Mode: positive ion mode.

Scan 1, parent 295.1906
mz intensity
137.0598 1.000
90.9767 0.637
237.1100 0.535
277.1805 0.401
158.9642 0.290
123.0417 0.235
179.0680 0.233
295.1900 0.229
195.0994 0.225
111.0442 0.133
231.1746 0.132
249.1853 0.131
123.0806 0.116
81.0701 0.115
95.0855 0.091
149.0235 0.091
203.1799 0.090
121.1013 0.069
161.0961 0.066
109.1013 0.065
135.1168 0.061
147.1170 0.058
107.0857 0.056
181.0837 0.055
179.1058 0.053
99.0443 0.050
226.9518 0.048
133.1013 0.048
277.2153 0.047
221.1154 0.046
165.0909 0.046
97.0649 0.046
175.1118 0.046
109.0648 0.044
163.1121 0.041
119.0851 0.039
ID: Composition C17H27O4+; not identified further. Elutes at 9.9 min.

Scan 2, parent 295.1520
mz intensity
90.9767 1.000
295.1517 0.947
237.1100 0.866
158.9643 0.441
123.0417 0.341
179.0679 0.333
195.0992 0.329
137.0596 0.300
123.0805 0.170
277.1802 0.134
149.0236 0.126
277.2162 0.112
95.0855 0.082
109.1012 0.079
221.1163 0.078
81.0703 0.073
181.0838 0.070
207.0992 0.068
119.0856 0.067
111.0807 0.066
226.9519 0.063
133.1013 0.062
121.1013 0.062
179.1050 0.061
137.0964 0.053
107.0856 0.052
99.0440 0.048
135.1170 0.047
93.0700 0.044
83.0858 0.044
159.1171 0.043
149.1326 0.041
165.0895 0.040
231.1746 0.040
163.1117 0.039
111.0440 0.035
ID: Tentative composition C14H24NaO5+. Estimated probability 0.58. Elutes at 9.9 min.
Peaks:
295.1517 C14H24NaO5+ precursor
237.1100 C11H18NaO4+ loss of C3H6O
207.0992 C10H16NaO3+ loss of C4H8O2
195.0992 C9H16NaO3+
181.0838 C8H14NaO3+
179.1050 C9H16NaO2+
179.0679 C8H12NaO3+
165.0895 C8H14NaO2+
159.1171 C12H15+
149.1326 C11H17+
137.0964 C9H13O+
137.0596 C8H9O2+
135.1170 C10H15+
133.1013 C10H13+
123.0805 C8H11O+
123.0417 C5H8NaO2+
121.1013 C9H13+
119.0856 C9H11+
111.0807 C7H11O+
109.1012 C8H13+
107.0856 C8H11+
99.0440 C5H7O2+
95.0855 C7H11+
93.0700 C7H9+
83.0858 C6H11+
81.0703 C6H9+

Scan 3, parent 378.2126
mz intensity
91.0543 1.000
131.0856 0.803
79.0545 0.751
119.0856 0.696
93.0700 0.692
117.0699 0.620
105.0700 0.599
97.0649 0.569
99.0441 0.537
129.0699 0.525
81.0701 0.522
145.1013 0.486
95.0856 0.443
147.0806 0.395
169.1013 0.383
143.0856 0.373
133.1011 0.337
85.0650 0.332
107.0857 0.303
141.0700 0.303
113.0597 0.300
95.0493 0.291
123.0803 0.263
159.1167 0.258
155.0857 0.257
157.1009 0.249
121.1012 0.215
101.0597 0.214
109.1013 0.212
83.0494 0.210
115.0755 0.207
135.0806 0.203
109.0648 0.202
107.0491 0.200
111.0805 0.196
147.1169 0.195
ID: Tentative composition C17H32NO8+. A better scan would help confirm this. Estimated probability 0.80. Elutes at 10.0 min.
Peaks:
169.1013 C13H13+
159.1167 C12H15+
157.1009 C12H13+
155.0857 C12H11+
147.1169 C11H15+
147.0806 C10H11O+
145.1013 C11H13+
143.0856 C11H11+
141.0700 C11H9+
135.0806 C9H11O+
133.1011 C10H13+
131.0856 C10H11+
129.0699 C10H9+
123.0803 C8H11O+
121.1012 C9H13+
119.0856 C9H11+
117.0699 C9H9+
115.0755 C6H11O2+
113.0597 C6H9O2+
111.0805 C7H11O+
109.1013 C8H13+
109.0648 C7H9O+
107.0857 C8H11+
107.0491 C7H7O+
105.0700 C8H9+
101.0597 C5H9O2+
99.0441 C5H7O2+
97.0649 C6H9O+
95.0856 C7H11+
95.0493 C6H7O+
93.0700 C7H9+
91.0543 C7H7+
85.0650 C5H9O+
83.0494 C5H7O+
81.0701 C6H9+
79.0545 C6H7+

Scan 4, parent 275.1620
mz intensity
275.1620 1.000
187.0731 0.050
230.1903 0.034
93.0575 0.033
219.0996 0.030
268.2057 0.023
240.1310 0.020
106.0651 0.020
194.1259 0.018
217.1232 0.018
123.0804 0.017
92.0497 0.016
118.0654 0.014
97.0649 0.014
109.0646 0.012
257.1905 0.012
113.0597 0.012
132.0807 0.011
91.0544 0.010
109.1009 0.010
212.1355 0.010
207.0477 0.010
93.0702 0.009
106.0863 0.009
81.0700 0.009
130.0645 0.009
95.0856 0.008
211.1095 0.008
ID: Composition C15H24NaO3+; not identified further. Another ion of the same compound would help confirm this. Elutes at 10.1 min.

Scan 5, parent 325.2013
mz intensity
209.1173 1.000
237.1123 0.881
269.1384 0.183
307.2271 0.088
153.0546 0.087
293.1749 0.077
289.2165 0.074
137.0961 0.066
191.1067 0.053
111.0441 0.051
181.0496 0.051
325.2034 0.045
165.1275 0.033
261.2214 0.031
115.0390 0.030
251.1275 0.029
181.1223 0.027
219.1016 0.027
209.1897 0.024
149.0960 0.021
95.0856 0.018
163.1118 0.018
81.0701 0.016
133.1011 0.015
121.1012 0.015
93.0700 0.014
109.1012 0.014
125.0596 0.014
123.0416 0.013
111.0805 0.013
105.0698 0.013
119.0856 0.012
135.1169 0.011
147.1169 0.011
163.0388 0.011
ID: Tentative composition C18H29O5+. Estimated probability 0.54. Elutes at 10.1 min.
Peaks:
325.2034 C18H29O5+ precursor
293.1749 C17H25O4+ loss of CH4O
269.1384 C14H21O5+ loss of C4H8
237.1123 C13H17O4+ loss of C5H12O
209.1173 C12H17O3+
191.1067 C12H15O2+
181.0496 C9H9O4+
153.0546 C8H9O3+
137.0961 C9H13O+
111.0441 C6H7O2+

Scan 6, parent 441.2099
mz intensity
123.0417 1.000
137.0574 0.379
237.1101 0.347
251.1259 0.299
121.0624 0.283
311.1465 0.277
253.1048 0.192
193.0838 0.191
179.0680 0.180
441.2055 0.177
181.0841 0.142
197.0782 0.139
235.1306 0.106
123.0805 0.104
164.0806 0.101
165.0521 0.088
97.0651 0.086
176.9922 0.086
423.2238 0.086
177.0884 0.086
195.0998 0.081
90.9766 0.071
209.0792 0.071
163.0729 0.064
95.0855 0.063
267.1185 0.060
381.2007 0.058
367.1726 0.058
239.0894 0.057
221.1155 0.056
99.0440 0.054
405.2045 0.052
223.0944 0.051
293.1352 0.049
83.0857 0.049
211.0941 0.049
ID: Ion C20H34NaO9+, likely [M+Na]+ of C20H34O9; structure open. Estimated probability 0.86. Elutes at 10.1 min.
Peaks:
441.2055 C20H34NaO9+ precursor
367.1726 C17H28NaO7+ loss of C3H6O2
311.1465 C14H24NaO6+
253.1048 C11H18NaO5+
251.1259 C12H20NaO4+
239.0894 C10H16NaO5+
237.1101 C11H18NaO4+
235.1306 C12H20NaO3+
223.0944 C10H16NaO4+
221.1155 C11H18NaO3+
211.0941 C9H16NaO4+
209.0792 C9H14NaO4+
197.0782 C8H14NaO4+
195.0998 C9H16NaO3+
193.0838 C9H14NaO3+
181.0841 C8H14NaO3+
179.0680 C8H12NaO3+
177.0884 C9H14NaO2+
165.0521 C7H10NaO3+
163.0729 C8H12NaO2+
137.0574 C6H10NaO2+
123.0805 C8H11O+
123.0417 C5H8NaO2+
121.0624 C6H10NaO+
99.0440 C5H7O2+
97.0651 C6H9O+
95.0855 C7H11+
83.0857 C6H11+

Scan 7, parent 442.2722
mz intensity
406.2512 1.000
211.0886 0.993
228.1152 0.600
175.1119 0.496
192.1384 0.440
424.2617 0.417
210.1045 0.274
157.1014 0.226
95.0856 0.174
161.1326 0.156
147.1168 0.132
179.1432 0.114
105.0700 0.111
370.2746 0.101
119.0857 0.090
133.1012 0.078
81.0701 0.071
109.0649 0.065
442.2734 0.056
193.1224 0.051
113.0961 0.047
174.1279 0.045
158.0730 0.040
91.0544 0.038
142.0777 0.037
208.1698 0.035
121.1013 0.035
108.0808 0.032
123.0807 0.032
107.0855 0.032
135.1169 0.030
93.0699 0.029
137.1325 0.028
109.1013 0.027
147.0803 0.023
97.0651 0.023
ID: Ranked ion formulas (unconfirmed): C23H41NO5P+, score 0.86; C24H41ClNO4+, score 0.13. Top candidate: [M+H]+ of C23H40NO5P. Under C23H41NO5P+: fragments: 424.2617 C23H39NO4P+, 406.2512 C23H37NO3P+, 193.1224 C12H17O2+, 192.1384 C12H18NO+, 179.1432 C12H19O+, 175.1119 C12H15O+, 174.1279 C12H16N+, 161.1326 C12H17+, 157.1014 C12H13+, 147.1168 C11H15+, 133.1012 C10H13+, 119.0857 C9H11+, 113.0961 C7H13O+, 109.0649 C7H9O+, 105.0700 C8H9+, 95.0856 C7H11+, 81.0701 C6H9+. Mass differences fit H2O to 424.2617, 2 H2O to 406.2512. Elutes at 10.2 min.

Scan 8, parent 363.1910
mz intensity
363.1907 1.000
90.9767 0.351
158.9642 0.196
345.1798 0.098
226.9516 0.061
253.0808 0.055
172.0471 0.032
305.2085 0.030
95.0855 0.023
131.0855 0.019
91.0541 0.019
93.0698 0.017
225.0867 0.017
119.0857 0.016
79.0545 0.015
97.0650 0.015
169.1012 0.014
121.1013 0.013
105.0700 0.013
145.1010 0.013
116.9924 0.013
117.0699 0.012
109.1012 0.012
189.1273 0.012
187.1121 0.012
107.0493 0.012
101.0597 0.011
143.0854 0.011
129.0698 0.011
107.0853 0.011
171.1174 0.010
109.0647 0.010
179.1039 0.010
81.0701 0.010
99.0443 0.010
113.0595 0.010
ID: Mass differences fit H2O to 345.1798. By mass alone: 131.0855 C10H11+, 95.0855 C7H11+, 91.0541 C7H7+. Elutes at 10.2 min.

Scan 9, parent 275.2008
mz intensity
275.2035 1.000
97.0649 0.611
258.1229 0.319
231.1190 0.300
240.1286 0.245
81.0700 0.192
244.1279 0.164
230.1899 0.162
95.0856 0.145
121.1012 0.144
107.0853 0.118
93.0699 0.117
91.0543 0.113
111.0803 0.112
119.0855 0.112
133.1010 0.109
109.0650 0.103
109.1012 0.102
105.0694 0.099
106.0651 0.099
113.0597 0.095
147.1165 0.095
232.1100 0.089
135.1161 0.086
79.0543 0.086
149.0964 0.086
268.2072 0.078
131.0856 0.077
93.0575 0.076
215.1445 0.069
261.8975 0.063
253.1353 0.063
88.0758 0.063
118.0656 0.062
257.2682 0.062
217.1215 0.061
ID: By mass alone: 149.0964 C10H13O+, 147.1165 C11H15+, 133.1010 C10H13+, 131.0856 C10H11+, 121.1012 C9H13+, 119.0855 C9H11+, 113.0597 C6H9O2+, 111.0803 C7H11O+, 109.1012 C8H13+, 109.0650 C7H9O+, 107.0853 C8H11+, 97.0649 C6H9O+, 95.0856 C7H11+, 93.0699 C7H9+, 91.0543 C7H7+, 81.0700 C6H9+, 79.0543 C6H7+. Often a marker: 91.0543 (benzyl or tropylium); isomers are possible. Elutes at 10.3 min.

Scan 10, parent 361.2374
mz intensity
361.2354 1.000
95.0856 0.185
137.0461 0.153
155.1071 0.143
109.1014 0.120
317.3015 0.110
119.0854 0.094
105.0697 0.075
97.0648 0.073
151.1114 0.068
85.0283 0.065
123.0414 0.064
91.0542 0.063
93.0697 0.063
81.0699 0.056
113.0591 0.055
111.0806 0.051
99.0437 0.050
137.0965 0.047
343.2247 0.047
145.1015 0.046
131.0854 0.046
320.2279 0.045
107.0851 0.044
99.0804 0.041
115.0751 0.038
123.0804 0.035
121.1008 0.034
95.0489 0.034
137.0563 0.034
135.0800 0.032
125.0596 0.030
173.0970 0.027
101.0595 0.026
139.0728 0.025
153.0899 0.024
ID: By mass alone: 155.1071 C9H15O2+, 151.1114 C10H15O+, 145.1015 C11H13+, 137.0965 C9H13O+, 137.0461 C5H5N4O+, 131.0854 C10H11+, 125.0596 C7H9O2+, 123.0804 C8H11O+, 121.1008 C9H13+, 119.0854 C9H11+, 115.0751 C6H11O2+, 111.0806 C7H11O+, 109.1014 C8H13+, 107.0851 C8H11+, 105.0697 C8H9+, 101.0595 C5H9O2+, 99.0804 C6H11O+, 99.0437 C5H7O2+, 97.0648 C6H9O+, 95.0856 C7H11+, 95.0489 C6H7O+, 93.0697 C7H9+, 91.0542 C7H7+, 85.0283 C4H5O2+, 81.0699 C6H9+. Often a marker: 91.0542 (benzyl or tropylium); isomers are possible. Elutes at 10.3 min.

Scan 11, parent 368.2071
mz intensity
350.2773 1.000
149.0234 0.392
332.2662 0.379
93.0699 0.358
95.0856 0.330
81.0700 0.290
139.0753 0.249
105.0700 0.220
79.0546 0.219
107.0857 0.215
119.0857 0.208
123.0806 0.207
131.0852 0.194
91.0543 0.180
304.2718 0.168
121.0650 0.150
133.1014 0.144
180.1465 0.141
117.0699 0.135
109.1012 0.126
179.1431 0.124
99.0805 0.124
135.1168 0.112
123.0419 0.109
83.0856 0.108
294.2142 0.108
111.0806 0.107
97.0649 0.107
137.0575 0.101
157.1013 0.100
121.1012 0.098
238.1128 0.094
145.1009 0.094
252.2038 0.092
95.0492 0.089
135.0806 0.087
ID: Ion C19H30NO6+, likely [M+NH4]+ of C19H26O6; structure open. A better scan would help confirm this. Estimated probability 0.90. Elutes at 10.3 min.
Peaks:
179.1431 C12H19O+
157.1013 C12H13+
149.0234 C8H5O3+
145.1009 C11H13+
139.0753 C8H11O2+
135.1168 C10H15+
135.0806 C9H11O+
133.1014 C10H13+
131.0852 C10H11+
123.0806 C8H11O+
121.1012 C9H13+
121.0650 C8H9O+
119.0857 C9H11+
117.0699 C9H9+
111.0806 C7H11O+
109.1012 C8H13+
107.0857 C8H11+
105.0700 C8H9+
99.0805 C6H11O+
97.0649 C6H9O+
95.0856 C7H11+
95.0492 C6H7O+
93.0699 C7H9+
91.0543 C7H7+
83.0856 C6H11+
81.0700 C6H9+
79.0546 C6H7+

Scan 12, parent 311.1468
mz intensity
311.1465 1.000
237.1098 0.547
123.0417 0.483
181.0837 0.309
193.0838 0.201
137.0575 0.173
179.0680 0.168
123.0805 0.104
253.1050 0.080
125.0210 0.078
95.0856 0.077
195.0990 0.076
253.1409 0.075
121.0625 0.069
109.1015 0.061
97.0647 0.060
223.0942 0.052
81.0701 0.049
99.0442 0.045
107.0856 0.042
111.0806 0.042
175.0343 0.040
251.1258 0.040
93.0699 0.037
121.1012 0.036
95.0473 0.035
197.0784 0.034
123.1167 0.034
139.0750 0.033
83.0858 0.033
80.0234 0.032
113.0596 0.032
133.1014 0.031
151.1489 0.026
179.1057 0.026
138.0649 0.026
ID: Ion C14H24NaO6+, likely [M+Na]+ of C14H24O6; structure open. Estimated probability 0.86. Elutes at 10.3 min.
Peaks:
311.1465 C14H24NaO6+ precursor
253.1409 C12H22NaO4+ loss of C2H2O2
253.1050 C11H18NaO5+ loss of C3H6O
251.1258 C12H20NaO4+ loss of C2H4O2
237.1098 C11H18NaO4+ loss of C3H6O2
223.0942 C10H16NaO4+ loss of C4H8O2
197.0784 C8H14NaO4+
195.0990 C9H16NaO3+
193.0838 C9H14NaO3+
181.0837 C8H14NaO3+
179.0680 C8H12NaO3+
151.1489 C11H19+
139.0750 C8H11O2+
137.0575 C6H10NaO2+
133.1014 C10H13+
125.0210 C4H6NaO3+
123.1167 C9H15+
123.0805 C8H11O+
123.0417 C5H8NaO2+
121.1012 C9H13+
121.0625 C6H10NaO+
113.0596 C6H9O2+
111.0806 C7H11O+
109.1015 C8H13+
107.0856 C8H11+
99.0442 C5H7O2+
97.0647 C6H9O+
95.0856 C7H11+
95.0473 C4H8NaO+
93.0699 C7H9+
83.0858 C6H11+
81.0701 C6H9+

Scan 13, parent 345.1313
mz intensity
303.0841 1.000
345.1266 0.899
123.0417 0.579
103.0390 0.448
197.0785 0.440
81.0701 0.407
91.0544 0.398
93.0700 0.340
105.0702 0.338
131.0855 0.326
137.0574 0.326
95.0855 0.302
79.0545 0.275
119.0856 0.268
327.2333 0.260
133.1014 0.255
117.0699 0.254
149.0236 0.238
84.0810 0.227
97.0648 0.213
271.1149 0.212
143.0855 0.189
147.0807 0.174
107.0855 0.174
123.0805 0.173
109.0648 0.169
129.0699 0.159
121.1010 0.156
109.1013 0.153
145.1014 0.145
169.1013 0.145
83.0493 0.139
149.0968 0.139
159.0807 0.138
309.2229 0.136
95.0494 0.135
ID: Mass differences fit C3H6 to 303.0841. By mass alone: 169.1013 C13H13+, 145.1014 C11H13+, 143.0855 C11H11+, 133.1014 C10H13+, 131.0855 C10H11+, 129.0699 C10H9+, 123.0805 C8H11O+, 121.1010 C9H13+, 119.0856 C9H11+, 117.0699 C9H9+, 109.1013 C8H13+, 109.0648 C7H9O+, 107.0855 C8H11+, 105.0702 C8H9+, 103.0390 C4H7O3+, 97.0648 C6H9O+, 95.0855 C7H11+, 95.0494 C6H7O+, 93.0700 C7H9+, 91.0544 C7H7+, 84.0810 C5H10N+, 83.0493 C5H7O+, 81.0701 C6H9+, 79.0545 C6H7+. Often a marker: 91.0544 (benzyl or tropylium), 84.0810 (lysine or pipecolate immonium); isomers are possible. Elutes at 10.3 min.

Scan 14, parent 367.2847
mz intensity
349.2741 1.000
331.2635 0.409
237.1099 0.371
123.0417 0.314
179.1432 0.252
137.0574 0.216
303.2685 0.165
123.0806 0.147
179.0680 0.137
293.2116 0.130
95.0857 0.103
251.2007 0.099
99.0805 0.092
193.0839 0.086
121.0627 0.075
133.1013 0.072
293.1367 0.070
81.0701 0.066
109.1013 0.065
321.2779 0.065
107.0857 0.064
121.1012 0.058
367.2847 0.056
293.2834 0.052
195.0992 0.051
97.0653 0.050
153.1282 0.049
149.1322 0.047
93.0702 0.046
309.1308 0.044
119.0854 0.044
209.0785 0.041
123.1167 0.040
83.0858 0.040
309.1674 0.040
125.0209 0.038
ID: Ion C22H39O4+, likely [M+H]+ of C22H38O4; structure open. Estimated probability 0.87. Elutes at 10.3 min.
Peaks:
367.2847 C22H39O4+ precursor
349.2741 C22H37O3+ loss of H2O
331.2635 C22H35O2+ loss of 2 H2O
303.2685 C21H35O+ loss of CH2O2 + H2O
293.2834 C20H37O+ loss of C2H2O3
293.2116 C18H29O3+ loss of C4H10O
251.2007 C16H27O2+
179.1432 C12H19O+
153.1282 C10H17O+
149.1322 C11H17+
133.1013 C10H13+
123.1167 C9H15+
123.0806 C8H11O+
121.1012 C9H13+
119.0854 C9H11+
109.1013 C8H13+
107.0857 C8H11+
99.0805 C6H11O+
97.0653 C6H9O+
95.0857 C7H11+
93.0702 C7H9+
81.0701 C6H9+

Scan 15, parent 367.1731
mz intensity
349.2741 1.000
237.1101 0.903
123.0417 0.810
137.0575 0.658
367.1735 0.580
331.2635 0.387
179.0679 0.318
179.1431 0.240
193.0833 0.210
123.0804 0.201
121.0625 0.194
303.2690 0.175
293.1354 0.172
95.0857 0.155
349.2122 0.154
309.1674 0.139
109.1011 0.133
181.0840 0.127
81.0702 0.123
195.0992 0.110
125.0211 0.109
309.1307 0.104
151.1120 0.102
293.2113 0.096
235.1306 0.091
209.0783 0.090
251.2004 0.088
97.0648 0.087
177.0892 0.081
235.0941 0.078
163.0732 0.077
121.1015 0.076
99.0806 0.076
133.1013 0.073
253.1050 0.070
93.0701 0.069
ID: Ion C17H28NaO7+, likely [M+Na]+ of C17H28O7; structure open. A better scan would help confirm this. Estimated probability 0.79. Elutes at 10.3 min.
Peaks:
367.1735 C17H28NaO7+ precursor
309.1674 C15H26NaO5+ loss of C2H2O2
309.1307 C14H22NaO6+ loss of C3H6O
293.1354 C14H22NaO5+ loss of C3H6O2
253.1050 C11H18NaO5+
237.1101 C11H18NaO4+
235.1306 C12H20NaO3+
235.0941 C11H16NaO4+
209.0783 C9H14NaO4+
195.0992 C9H16NaO3+
193.0833 C9H14NaO3+
181.0840 C8H14NaO3+
179.1431 C12H19O+
179.0679 C8H12NaO3+
177.0892 C9H14NaO2+
163.0732 C8H12NaO2+
151.1120 C10H15O+
137.0575 C6H10NaO2+
133.1013 C10H13+
125.0211 C4H6NaO3+
123.0804 C8H11O+
123.0417 C5H8NaO2+
121.1015 C9H13+
121.0625 C6H10NaO+
109.1011 C8H13+
99.0806 C6H11O+
97.0648 C6H9O+
95.0857 C7H11+
93.0701 C7H9+
81.0702 C6H9+

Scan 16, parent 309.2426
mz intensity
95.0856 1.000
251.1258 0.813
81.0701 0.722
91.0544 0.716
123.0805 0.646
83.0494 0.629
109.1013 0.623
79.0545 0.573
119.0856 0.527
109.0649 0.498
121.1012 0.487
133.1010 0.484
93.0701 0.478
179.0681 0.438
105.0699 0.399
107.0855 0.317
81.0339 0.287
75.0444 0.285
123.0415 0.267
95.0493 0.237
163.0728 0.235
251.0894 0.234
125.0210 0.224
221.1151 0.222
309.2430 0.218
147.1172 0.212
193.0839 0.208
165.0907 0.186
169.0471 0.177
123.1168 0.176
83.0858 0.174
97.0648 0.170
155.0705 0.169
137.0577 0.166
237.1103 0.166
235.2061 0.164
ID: Tentatively the lipid MG 16:2 (C19H34O4, [M+H-H2O]+). Estimated probability 0.53. Elutes at 10.3 min.
Peaks:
309.2430 C19H33O3+ precursor
235.2061 C16H27O+ loss of C3H6O2
165.0907 C10H13O2+
155.0705 C8H11O3+
147.1172 C11H15+
133.1010 C10H13+
123.1168 C9H15+
123.0805 C8H11O+
121.1012 C9H13+
119.0856 C9H11+
109.1013 C8H13+
109.0649 C7H9O+
107.0855 C8H11+
105.0699 C8H9+
97.0648 C6H9O+
95.0856 C7H11+
95.0493 C6H7O+
93.0701 C7H9+
91.0544 C7H7+
83.0858 C6H11+
83.0494 C5H7O+
81.0701 C6H9+
81.0339 C5H5O+
79.0545 C6H7+
75.0444 C3H7O2+

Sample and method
Source given for the study: Coral
Acquired on: Q Exactive
Project: Coral Organelles
MassIVE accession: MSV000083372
